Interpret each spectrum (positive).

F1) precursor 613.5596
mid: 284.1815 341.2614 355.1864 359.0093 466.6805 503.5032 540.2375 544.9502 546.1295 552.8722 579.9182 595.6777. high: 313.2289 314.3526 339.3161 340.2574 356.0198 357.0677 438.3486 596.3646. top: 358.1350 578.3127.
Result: Best ion formula, uncertain: C37H74NO5+. The selected precursor is its M+1 isotope peak. Elutes at 32.9 min.

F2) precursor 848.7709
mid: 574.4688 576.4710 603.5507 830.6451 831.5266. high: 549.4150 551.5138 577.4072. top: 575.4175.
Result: Best ion formula, uncertain: C53H102NO6+. Much of the strong signal is not assigned to this ion. Elutes at 32.0 min.

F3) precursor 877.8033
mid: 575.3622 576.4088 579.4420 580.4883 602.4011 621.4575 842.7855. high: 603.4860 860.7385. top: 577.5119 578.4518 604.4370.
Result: Best ion formula, uncertain: C55H106NO6+. The selected precursor is its M+1 isotope peak. Elutes at 31.9 min.

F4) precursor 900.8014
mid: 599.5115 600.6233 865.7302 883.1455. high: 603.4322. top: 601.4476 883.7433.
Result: Best ion formula, uncertain: C57H106NO6+. Much of the strong signal is not assigned to this ion. Elutes at 31.1 min.

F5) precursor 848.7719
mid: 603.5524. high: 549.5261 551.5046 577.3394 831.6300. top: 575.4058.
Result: Best ion formula, uncertain: C53H102NO6+. Much of the strong signal is not assigned to this ion. Elutes at 30.9 min.

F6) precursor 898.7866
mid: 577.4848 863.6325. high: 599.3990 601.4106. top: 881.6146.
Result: Best ion formula, uncertain: C57H104NO6+. Much of the strong signal is not assigned to this ion. Elutes at 32.3 min.

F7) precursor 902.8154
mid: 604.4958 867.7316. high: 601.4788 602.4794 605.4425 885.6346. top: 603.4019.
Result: Best ion formula, uncertain: C57H108NO6+. Much of the strong signal is not assigned to this ion. Elutes at 31.5 min.

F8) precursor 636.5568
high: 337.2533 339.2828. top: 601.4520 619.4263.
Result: Best ion formula, uncertain: C39H74NO5+. A better scan would help confirm this. Much of the strong signal is not assigned to this ion. Elutes at 32.5 min.

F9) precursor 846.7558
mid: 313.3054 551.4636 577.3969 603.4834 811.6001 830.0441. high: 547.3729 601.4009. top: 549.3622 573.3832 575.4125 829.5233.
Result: Best ion formula, uncertain: C53H100NO6+. A better scan would help confirm this. Much of the strong signal is not assigned to this ion. Elutes at 32.2 min.

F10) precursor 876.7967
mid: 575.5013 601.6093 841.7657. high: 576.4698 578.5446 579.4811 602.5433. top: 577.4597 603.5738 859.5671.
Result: Best ion formula, uncertain: C55H106NO6+. A better scan would help confirm this. Elutes at 31.1 min.

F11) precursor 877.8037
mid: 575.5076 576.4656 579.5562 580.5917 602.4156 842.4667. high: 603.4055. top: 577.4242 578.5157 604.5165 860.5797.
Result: Best ion formula, uncertain: C55H106NO6+. The selected precursor is its M+1 isotope peak. Elutes at 32.2 min.

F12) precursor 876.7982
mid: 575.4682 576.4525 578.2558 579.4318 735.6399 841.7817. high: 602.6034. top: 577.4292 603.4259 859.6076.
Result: Best ion formula, uncertain: C55H106NO6+. A better scan would help confirm this. Much of the strong signal is not assigned to this ion. Elutes at 31.0 min.

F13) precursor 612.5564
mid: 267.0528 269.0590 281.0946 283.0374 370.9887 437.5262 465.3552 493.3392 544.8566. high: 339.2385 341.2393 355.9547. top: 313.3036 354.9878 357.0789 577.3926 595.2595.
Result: Best ion formula, uncertain: C37H74NO5+. A better scan would help confirm this. Much of the strong signal is not assigned to this ion. Elutes at 32.3 min.

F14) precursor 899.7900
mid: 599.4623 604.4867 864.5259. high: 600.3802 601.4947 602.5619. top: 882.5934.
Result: Best ion formula, uncertain: C57H104NO6+. The selected precursor is its M+1 isotope peak. Elutes at 31.5 min.

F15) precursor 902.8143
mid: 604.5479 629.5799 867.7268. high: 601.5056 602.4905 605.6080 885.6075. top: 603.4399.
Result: Best ion formula, uncertain: C57H108NO6+. Much of the strong signal is not assigned to this ion. Elutes at 32.7 min.

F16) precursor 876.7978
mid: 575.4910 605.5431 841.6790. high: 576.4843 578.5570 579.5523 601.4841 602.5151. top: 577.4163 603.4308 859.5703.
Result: Best ion formula, uncertain: C55H106NO6+. A better scan would help confirm this. Much of the strong signal is not assigned to this ion. Elutes at 32.1 min.

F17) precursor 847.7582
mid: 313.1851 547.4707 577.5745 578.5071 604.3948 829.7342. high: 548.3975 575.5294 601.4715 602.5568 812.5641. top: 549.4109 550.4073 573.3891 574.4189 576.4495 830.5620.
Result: Best ion formula, uncertain: C53H100NO6+. The selected precursor is its M+1 isotope peak. Elutes at 32.5 min.

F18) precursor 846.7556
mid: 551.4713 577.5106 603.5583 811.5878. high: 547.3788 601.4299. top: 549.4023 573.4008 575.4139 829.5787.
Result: Best ion formula, uncertain: C53H100NO6+. A better scan would help confirm this. Much of the strong signal is not assigned to this ion. Elutes at 31.0 min.

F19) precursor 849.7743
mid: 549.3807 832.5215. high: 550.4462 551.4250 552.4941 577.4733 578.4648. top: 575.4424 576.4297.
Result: Best ion formula, uncertain: C53H102NO6+. The selected precursor is its M+1 isotope peak. Elutes at 32.3 min.

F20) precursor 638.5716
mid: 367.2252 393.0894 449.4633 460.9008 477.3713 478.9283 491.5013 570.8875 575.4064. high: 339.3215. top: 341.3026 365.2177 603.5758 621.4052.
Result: Best ion formula, uncertain: C39H76NO5+. Elutes at 31.9 min.

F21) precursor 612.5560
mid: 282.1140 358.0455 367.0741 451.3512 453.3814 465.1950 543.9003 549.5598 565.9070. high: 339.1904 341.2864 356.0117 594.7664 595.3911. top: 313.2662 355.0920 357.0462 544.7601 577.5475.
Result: Best ion formula, uncertain: C37H74NO5+. A better scan would help confirm this. Much of the strong signal is not assigned to this ion. Elutes at 31.3 min.

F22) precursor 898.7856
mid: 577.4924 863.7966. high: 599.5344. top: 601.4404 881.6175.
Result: Best ion formula, uncertain: C57H104NO6+. A better scan would help confirm this. Much of the strong signal is not assigned to this ion. Elutes at 31.1 min.

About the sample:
Organism or sample type: Mus musculus
MS platform: LTQ-FT Thermo Scientific
Material: hepatocyte lipid droplets
Method: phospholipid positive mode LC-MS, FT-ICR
Genotype: wild type
Treatment: fasted, normal chow diet
Title: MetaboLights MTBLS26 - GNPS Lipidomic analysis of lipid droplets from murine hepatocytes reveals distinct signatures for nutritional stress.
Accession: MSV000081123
